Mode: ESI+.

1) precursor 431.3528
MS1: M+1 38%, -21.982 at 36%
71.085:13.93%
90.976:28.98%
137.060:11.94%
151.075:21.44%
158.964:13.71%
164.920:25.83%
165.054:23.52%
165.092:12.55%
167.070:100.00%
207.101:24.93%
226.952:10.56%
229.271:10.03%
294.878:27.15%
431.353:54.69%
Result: Tentative composition C28H47O3+. This scan alone may not settle the call. (p = 0.70). RT = 5.5 min Energy setting: 35.
Annotated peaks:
  71.085 C5H11+
  137.060 C8H9O2+
  151.075 C9H11O2+
  165.054 C9H9O3+
  167.070 C9H11O3+
  207.101 C12H15O3+
  431.353 precursor
Ranked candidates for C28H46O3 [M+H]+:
  CC1=C(C)C2=C(CCC(C)(CCCC(C)CCCC(C)CCCC(C)C)O2)C(=O)C1=O: 0.07
  CC(=CCC1=C(O)C(C)=C(C)C(=O)C1=O)CCCC(C)CCCC(C)CCCC(C)C: 0.04
  Cc1c(O)cc2c(c1C)OC(C)(CCCC(C)CCCC(C)CCCC(C)C)CC2=O: 0.03
  something else: 0.86

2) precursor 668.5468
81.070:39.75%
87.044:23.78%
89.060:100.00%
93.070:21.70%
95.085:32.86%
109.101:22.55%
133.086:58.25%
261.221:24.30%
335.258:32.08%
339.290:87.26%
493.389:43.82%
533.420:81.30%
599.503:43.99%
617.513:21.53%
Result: Tentative composition C39H74NO7+. The spectrum may be mixed. RT = 5.5 min Energy setting: 35.
Annotated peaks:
  81.070 C6H9+
  87.044 C4H7O2+
  93.070 C7H9+
  95.085 C7H11+
  109.101 C8H13+
  261.221 C18H29O+
  335.258 C21H35O3+
  339.290 C21H39O3+
  493.389 C30H53O5+ (loss of C9H21NO2)

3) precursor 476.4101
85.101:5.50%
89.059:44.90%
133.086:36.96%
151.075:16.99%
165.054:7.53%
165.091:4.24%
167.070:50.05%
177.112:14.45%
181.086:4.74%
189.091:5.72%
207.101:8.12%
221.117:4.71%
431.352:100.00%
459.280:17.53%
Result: Tentative composition C30H54NO3+. The call may need more than this one scan. (p = 0.62) The spectrum may be mixed. RT = 5.5 min Energy setting: 35.
Annotated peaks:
  85.101 C6H13+
  151.075 C9H11O2+
  165.054 C9H9O3+
  165.091 C10H13O2+
  167.070 C9H11O3+
  181.086 C10H13O3+
  189.091 C12H13O2+
  207.101 C12H15O3+
  221.117 C13H17O3+
  431.352 C28H47O3+ (loss of C2H7N)

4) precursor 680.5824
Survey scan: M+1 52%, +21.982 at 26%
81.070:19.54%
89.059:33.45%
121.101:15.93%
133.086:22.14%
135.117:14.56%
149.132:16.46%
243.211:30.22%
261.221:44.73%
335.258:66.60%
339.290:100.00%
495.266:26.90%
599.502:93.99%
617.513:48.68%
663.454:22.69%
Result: C41H78NO6+; most likely C41H74O6 as [M+NH4]+. No structure assigned. (p = 0.79). RT = 5.6 min Energy setting: 35.
Annotated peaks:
  81.070 C6H9+
  121.101 C9H13+
  135.117 C10H15+
  149.132 C11H17+
  243.211 C18H27+
  261.221 C18H29O+
  335.258 C21H35O3+
  339.290 C21H39O3+
  599.502 C39H67O4+ (loss of C2H11NO2)
  617.513 C39H69O5+ (loss of C2H9NO)

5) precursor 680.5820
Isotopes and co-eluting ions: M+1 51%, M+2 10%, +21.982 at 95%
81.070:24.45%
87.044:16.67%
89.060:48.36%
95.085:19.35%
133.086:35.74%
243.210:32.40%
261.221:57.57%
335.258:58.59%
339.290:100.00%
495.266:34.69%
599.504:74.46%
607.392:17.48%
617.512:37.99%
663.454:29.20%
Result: C41H78NO6+; most likely C41H74O6 as [M+NH4]+. No structure assigned. (p = 0.80). RT = 5.5 min Energy setting: 35.
Annotated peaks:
  81.070 C6H9+
  87.044 C4H7O2+
  95.085 C7H11+
  243.210 C18H27+
  261.221 C18H29O+
  335.258 C21H35O3+
  339.290 C21H39O3+
  599.504 C39H67O4+ (loss of C2H11NO2)
  617.512 C39H69O5+ (loss of C2H9NO)

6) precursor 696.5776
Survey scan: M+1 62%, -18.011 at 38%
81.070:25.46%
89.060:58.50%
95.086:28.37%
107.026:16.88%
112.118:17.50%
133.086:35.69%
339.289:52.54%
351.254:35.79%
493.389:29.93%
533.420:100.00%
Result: Tentative composition C41H78NO7+. This scan alone may not settle the call. (p = 0.69). RT = 5.5 min Energy setting: 35.
Annotated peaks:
  81.070 C6H9+
  95.086 C7H11+
  339.289 C21H39O3+
  351.254 C24H33NO+•
  493.389 C30H53O5+

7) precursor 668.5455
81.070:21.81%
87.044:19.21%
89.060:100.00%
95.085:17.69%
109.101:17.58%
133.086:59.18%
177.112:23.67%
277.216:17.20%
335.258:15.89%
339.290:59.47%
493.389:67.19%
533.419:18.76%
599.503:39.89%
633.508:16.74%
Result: Tentative composition C39H74NO7+. The spectrum may be mixed. RT = 5.6 min Energy setting: 35.
Annotated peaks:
  81.070 C6H9+
  87.044 C4H7O2+
  95.085 C7H11+
  109.101 C8H13+
  277.216 C18H29O2+
  335.258 C21H35O3+
  339.290 C21H39O3+
  493.389 C30H53O5+ (loss of C9H21NO2)
  633.508 C39H69O6+ (loss of H2O + NH3)

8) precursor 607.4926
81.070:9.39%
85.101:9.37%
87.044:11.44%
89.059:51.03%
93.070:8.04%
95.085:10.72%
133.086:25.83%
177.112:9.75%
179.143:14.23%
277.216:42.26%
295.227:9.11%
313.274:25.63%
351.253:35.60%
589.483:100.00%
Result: Tentative composition C37H67O6+. The spectrum may be mixed. RT = 5.6 min Energy setting: 35.
Annotated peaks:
  81.070 C6H9+
  85.101 C6H13+
  87.044 C4H7O2+
  93.070 C7H9+
  95.085 C7H11+
  179.143 C12H19O+
  277.216 C18H29O2+
  295.227 C18H31O3+
  313.274 C19H37O3+
  351.253 C21H35O4+
  589.483 C37H65O5+ (loss of H2O)

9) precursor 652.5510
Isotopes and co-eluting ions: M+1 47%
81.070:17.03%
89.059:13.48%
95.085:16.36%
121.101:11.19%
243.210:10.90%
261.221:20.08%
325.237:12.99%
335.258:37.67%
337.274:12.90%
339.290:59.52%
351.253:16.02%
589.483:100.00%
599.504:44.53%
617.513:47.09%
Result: Tentative composition C39H74NO6+. RT = 5.5 min Energy setting: 35.
Annotated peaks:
  81.070 C6H9+
  95.085 C7H11+
  121.101 C9H13+
  243.210 C18H27+
  261.221 C18H29O+
  325.237 C19H33O4+
  335.258 C21H35O3+
  337.274 C21H37O3+
  339.290 C21H39O3+
  351.253 C21H35O4+
  589.483 C37H65O5+ (loss of C2H9NO)
  599.504 C39H67O4+ (loss of 2 H2O + NH3)
  617.513 C39H69O5+ (loss of H2O + NH3)

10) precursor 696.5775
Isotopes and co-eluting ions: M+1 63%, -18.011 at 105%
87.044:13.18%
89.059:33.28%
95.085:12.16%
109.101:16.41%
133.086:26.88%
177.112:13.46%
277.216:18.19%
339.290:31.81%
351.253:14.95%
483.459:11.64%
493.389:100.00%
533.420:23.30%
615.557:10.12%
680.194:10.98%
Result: Tentative composition C41H78NO7+. This scan alone may not settle the call. (p = 0.69). RT = 5.6 min Energy setting: 35.
Annotated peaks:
  87.044 C4H7O2+
  95.085 C7H11+
  109.101 C8H13+
  277.216 C18H29O2+
  339.290 C21H39O3+
  351.253 C21H35O4+
  493.389 C30H53O5+
  615.557 C40H73NO3+•

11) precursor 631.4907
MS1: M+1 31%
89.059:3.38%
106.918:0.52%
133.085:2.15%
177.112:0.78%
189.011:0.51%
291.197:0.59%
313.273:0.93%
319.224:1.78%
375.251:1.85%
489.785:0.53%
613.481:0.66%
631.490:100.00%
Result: Tentative composition C37H68NaO6+. RT = 5.5 min Energy setting: 35.
Annotated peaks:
  313.273 C19H37O3+
  319.224 C18H32NaO3+
  613.481 C37H66NaO5+ (loss of H2O)
  631.490 precursor

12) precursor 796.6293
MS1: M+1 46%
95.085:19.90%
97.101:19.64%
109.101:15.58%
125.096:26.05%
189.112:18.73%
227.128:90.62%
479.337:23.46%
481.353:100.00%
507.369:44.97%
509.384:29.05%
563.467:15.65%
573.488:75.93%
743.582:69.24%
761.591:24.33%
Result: Tentative composition C46H86NO9+. RT = 5.6 min Energy setting: 35.
Annotated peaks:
  95.085 C7H11+
  97.101 C7H13+
  109.101 C8H13+
  125.096 C8H13O+
  189.112 C9H17O4+
  227.128 C12H19O4+
  479.337 C28H47O6+
  481.353 C28H49O6+
  507.369 C30H51O6+
  509.384 C30H53O6+
  563.467 C35H63O5+
  573.488 C37H65O4+
  743.582 C46H79O7+ (loss of 2 H2O + NH3)
  761.591 C46H81O8+ (loss of H2O + NH3)

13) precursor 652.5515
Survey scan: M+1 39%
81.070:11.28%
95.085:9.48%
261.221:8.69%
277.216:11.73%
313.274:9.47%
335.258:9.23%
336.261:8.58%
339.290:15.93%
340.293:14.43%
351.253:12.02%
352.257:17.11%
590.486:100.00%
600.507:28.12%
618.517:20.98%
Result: Ion formula C39H74NO6+; adduct and structure open. This scan alone may not settle the call. RT = 5.5 min Energy setting: 35.

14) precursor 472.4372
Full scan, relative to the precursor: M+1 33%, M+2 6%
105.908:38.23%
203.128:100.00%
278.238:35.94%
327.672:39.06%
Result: Tentative composition C28H58NO4+. This scan alone may not settle the call. Much of the strong signal is not assigned to this ion. RT = 5.5 min Energy setting: 35.

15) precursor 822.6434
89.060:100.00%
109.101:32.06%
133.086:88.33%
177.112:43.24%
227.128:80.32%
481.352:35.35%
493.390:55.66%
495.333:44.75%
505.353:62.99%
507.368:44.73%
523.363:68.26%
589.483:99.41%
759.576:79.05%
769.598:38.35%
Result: Fragments with one fitting formula: 109.101 C8H13+, 89.060 C4H9O2+. Possible markers: 89.060 (polyethylene glycol unit). No confident formula. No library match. The spectrum may be mixed. RT = 5.6 min Energy setting: 35.

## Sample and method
Organism: Homo sapiens
Mass spectrometer: Obitrap ID-X Tribrid
Sample metadata: clinical group: deceased body donor; material: tibial bone; method: reversed-phase C18, positive ESI, lipidomics; time: 2-10 days (fresh, pre-placement); decomposition stage: Fresh
Title: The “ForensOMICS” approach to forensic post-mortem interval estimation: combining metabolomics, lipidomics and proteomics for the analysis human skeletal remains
